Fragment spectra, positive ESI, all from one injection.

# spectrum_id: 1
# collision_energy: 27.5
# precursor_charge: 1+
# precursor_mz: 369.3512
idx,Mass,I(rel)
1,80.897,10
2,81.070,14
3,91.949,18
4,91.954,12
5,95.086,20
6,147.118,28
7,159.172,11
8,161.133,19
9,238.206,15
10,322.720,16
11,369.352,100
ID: The ion is C27H45+. This scan alone may not settle the call. RT 18.0 min.

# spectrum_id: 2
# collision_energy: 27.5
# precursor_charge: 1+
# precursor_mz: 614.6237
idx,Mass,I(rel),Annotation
1,91.950,4,
2,264.270,100,C18H34N+
ID: A weak lead: Cer 42:1;O2, C42H83NO3, [M+H-2H2O]+. This scan alone may not settle the call. RT 18.0 min.

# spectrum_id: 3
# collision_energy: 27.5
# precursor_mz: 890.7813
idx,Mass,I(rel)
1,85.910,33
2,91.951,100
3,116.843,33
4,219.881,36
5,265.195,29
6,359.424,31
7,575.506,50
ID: Ion formula probably C55H104NO7+. This ion alone may not settle the call. Much of the strong signal is not assigned to this ion. RT 18.0 min.

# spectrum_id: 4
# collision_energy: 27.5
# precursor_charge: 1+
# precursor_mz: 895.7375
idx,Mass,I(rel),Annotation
1,67.055,9,C5H7+
2,81.070,15,C6H9+
3,91.953,22,
4,93.070,12,C7H9+
5,95.086,15,C7H11+
6,109.102,12,C8H13+
7,135.117,9,C10H15+
8,151.112,27,C10H15O+
9,161.132,8,C12H17+
10,277.216,49,
11,321.241,15,C18H34NaO3+
12,337.274,7,
13,575.501,7,C35H68NaO4+
14,601.523,14,C39H69O4+
15,613.482,20,
16,615.498,27,
17,639.495,19,C39H68NaO5+
18,895.741,100,C55H100NaO7+ precursor
ID: Ion formula probably C55H100NaO7+. RT 18.1 min.

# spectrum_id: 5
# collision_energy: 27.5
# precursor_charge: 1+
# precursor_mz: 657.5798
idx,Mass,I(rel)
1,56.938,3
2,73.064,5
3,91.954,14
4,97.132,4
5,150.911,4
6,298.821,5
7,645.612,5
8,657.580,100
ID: Reads as inorganic or metal-containing ion. RT 18.1 min.

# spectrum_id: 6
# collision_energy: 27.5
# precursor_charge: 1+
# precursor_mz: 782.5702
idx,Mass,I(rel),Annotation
1,91.952,27,
2,110.045,6,C2H8NO4+
3,146.982,7,
4,184.074,100,C5H15NO4P+
5,275.316,6,
6,323.999,6,
ID: Probably PC 36:4, C44H80NO8P, as [M+H]+. RT 18.1 min.

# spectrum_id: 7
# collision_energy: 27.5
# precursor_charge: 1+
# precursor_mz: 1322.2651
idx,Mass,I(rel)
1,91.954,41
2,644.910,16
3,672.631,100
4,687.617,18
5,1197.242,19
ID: Ion formula probably C84H166N2NaO6+. This ion alone may not settle the call. Much of the strong signal is not assigned to this ion. RT 18.1 min.

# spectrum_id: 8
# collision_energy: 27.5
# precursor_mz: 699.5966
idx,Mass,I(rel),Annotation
1,57.070,42,C4H9+
2,69.070,10,C5H9+
3,71.086,42,C5H11+
4,73.029,11,C3H5O2+
5,81.070,10,C6H9+
6,83.086,11,C6H11+
7,85.101,30,C6H13+
8,91.950,22,
9,95.086,8,C7H11+
10,97.102,12,C7H13+
11,99.118,7,C7H15+
12,105.001,100,C3H5O2S+
13,109.102,9,C8H13+
14,155.985,7,
15,183.176,12,C12H23O+
16,440.387,12,
17,454.401,11,
18,482.431,24,
ID: C42H83O5S+; most likely C42H82O5S as [M+H]+. No structure assigned. This scan alone may not settle the call. RT 18.1 min.
Structure candidates for C42H82O5S [M+H]+, most likely first: 30% octadecyl 3-(3-octadecoxy-3-oxopropyl)sulfinylpropanoate, CCCCCCCCCCCCCCCCCCOC(=O)CCS(=O)CCC(=O)OCCCCCCCCCCCCCCCCCC; 3% CC(C)CCCCCCCCCCCCCCCOC(=O)CC[S+]([O-])CCC(=O)OCCCCCCCCCCCCCCCC(C)C (in silico); 67% something else

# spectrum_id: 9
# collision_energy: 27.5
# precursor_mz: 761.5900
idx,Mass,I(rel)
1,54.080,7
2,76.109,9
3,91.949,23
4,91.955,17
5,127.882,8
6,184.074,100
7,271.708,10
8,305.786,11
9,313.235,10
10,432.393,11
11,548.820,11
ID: Probably PC 34:1, C42H82NO8P, as [M+H]+. The selected precursor is its M+1 isotope peak. RT 18.1 min.

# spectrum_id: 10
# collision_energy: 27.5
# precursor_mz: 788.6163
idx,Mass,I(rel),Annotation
1,57.070,10,C4H9+
2,67.055,19,C5H7+
3,71.086,15,C5H11+
4,81.070,42,C6H9+
5,83.086,8,C6H11+
6,85.101,9,C6H13+
7,93.070,9,C7H9+
8,95.086,45,C7H11+
9,109.102,18,C8H13+
10,121.101,10,C9H13+
11,123.117,11,C9H15+
12,137.133,11,C10H17+
13,155.143,23,C10H19O+
14,184.074,51,C5H15NO4P+
15,245.227,9,C18H29+
16,263.237,16,C18H31O+
17,491.411,100,C31H55O4+
18,599.506,32,
ID: Ion formula probably C44H87NO8P+. The spectrum may be mixed. RT 18.2 min.

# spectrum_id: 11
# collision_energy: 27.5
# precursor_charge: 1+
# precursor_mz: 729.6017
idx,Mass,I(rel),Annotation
1,57.071,5,C4H9+
2,71.086,6,C5H11+
3,81.071,7,C6H9+
4,91.948,13,
5,91.954,10,
6,95.086,9,C7H11+
7,109.102,7,C8H13+
8,183.175,8,C12H23O+
9,439.382,17,C27H51O4+
10,461.359,14,C27H50NaO4+
11,507.442,22,
12,521.457,7,
13,529.426,22,C32H58NaO4+
14,540.282,8,
15,543.444,7,C33H60NaO4+
16,693.577,7,
17,729.603,100,C44H82NaO6+ precursor
ID: Ion formula probably C44H82NaO6+. RT 18.2 min.

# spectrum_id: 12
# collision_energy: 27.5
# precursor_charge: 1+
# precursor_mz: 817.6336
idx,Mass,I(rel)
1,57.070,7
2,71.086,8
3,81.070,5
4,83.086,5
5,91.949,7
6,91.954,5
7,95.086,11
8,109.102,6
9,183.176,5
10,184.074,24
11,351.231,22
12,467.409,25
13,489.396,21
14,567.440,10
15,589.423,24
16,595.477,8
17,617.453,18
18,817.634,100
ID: Small ions: 109.102 C8H13+, 95.086 C7H11+, 83.086 C6H11+, 81.070 C6H9+, 71.086 C5H11+, 57.070 C4H9+. RT 18.2 min.

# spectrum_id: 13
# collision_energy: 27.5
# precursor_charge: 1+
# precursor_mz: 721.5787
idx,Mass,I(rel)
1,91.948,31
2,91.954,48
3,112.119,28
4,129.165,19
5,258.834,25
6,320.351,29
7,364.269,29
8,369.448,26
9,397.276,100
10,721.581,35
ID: Ion formula probably C42H82NaO5S+. This ion alone may not settle the call. Much of the strong signal is not assigned to this ion. RT 18.2 min.

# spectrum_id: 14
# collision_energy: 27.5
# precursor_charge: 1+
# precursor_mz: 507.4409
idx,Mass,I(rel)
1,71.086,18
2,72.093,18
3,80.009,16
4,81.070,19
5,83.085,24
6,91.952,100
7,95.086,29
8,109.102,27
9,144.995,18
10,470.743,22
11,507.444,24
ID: Small ions: 109.102 C8H13+, 95.086 C7H11+, 83.085 C6H11+, 81.070 C6H9+, 71.086 C5H11+. RT 18.2 min.

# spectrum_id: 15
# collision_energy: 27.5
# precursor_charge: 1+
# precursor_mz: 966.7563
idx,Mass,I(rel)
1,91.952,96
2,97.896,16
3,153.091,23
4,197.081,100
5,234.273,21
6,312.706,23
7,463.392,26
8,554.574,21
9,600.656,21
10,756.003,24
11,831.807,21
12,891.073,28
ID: Ion formula probably C63H100NO6+. This scan alone may not settle the call. Much of the strong signal is not assigned to this ion. RT 18.2 min.

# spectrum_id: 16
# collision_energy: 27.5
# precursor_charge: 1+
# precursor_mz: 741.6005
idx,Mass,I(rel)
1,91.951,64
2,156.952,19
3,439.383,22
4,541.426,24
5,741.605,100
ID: The ion is C45H82NaO6+. This scan alone may not settle the call. RT 18.2 min.

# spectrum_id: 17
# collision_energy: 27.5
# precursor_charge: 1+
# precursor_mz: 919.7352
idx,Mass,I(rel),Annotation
1,84.865,3,
2,91.948,5,
3,91.953,13,
4,95.086,4,C7H11+
5,288.877,5,
6,319.225,33,C18H32NaO3+
7,321.241,7,
8,637.477,15,
9,639.500,23,
10,701.995,5,
11,749.940,5,
12,919.739,100,C57H100NaO7+ precursor
ID: Ion formula probably C57H100NaO7+. RT 18.2 min.

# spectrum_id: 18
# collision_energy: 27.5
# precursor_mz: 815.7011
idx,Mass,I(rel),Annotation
1,91.951,13,
2,184.074,100,C5H15NO4P+
ID: C47H96N2O6P+; most likely C47H95N2O6P as [M+H]+. No structure assigned. Class: Sphingolipids. RT 18.2 min.

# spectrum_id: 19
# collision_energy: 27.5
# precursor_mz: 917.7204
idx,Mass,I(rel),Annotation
1,66.067,20,
2,91.949,71,
3,317.212,37,
4,637.486,32,
5,652.560,26,
6,661.487,22,C41H66NaO5+
7,917.730,100,C57H98NaO7+ precursor
ID: The ion is C57H98NaO7+. Class: Glycerolipids. This scan alone may not settle the call. RT 18.3 min.

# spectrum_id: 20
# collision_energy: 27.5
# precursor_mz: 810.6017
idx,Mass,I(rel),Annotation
1,60.064,5,
2,91.951,27,
3,146.981,6,
4,184.074,100,C5H15NO4P+
5,628.720,6,
ID: C46H85NO8P+; most likely C46H84NO8P as [M+H]+. No structure assigned. Class: Glycerophospholipids. RT 18.3 min.

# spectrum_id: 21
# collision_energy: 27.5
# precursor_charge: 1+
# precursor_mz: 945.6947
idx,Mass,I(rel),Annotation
1,67.055,6,C5H7+
2,81.071,8,C6H9+
3,91.953,22,
4,93.070,5,C7H9+
5,95.086,7,C7H11+
6,105.071,7,C8H9+
7,107.086,8,C8H11+
8,109.102,7,C8H13+
9,119.085,6,C9H11+
10,121.102,6,C9H13+
11,221.067,6,
12,337.275,7,C21H37O3+
13,621.487,8,
14,643.474,39,
15,665.457,17,
16,679.120,6,
17,872.540,6,
18,945.698,100,C61H94NaO6+ precursor
ID: Ion formula probably C61H94NaO6+. RT 18.3 min.

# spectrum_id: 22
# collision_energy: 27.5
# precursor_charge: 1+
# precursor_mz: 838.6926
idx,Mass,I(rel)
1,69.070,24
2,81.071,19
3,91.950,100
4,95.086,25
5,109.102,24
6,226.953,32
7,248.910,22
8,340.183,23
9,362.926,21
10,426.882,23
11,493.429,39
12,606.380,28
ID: Ion formula probably C53H92NO6+. This scan alone may not settle the call. Much of the strong signal is not assigned to this ion. RT 18.3 min.

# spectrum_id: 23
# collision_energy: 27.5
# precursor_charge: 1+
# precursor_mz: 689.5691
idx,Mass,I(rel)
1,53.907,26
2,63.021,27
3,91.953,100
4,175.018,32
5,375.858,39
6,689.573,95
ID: Reads as inorganic or metal-containing ion. RT 18.3 min.

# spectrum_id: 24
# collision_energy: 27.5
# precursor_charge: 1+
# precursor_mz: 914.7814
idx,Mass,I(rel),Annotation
1,67.055,30,C5H7+
2,71.086,17,C5H11+
3,81.070,60,C6H9+
4,83.086,19,C6H11+
5,91.947,24,
6,91.954,37,
7,93.070,31,C7H9+
8,95.086,55,C7H11+
9,99.081,39,C6H11O+
10,109.101,35,C8H13+
11,121.102,25,C9H13+
12,147.117,28,C11H15+
13,149.133,16,C11H17+
14,265.253,20,C18H33O+
15,279.233,47,C18H31O2+
16,601.521,100,C39H69O4+
17,615.498,59,C39H67O5+
18,617.516,62,C39H69O5+
ID: C57H104NO7+; most likely C57H100O7 as [M+NH4]+. No structure assigned. This scan alone may not settle the call. RT 18.3 min.

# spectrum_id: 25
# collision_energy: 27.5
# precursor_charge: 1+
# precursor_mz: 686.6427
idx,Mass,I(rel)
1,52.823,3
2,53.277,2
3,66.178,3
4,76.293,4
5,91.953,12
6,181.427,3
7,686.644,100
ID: Ion formula probably C43H85NNaO3+. This ion alone may not settle the call. RT 18.3 min.

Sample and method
MS platform: Thermo Q Exactive Orbitrap
Run type: pooled QC
This injection: material: Blood (plasma); chromatography: Reversed phase; Thermo Acclaim C30 (150 x 2.1mm,3um)
Title: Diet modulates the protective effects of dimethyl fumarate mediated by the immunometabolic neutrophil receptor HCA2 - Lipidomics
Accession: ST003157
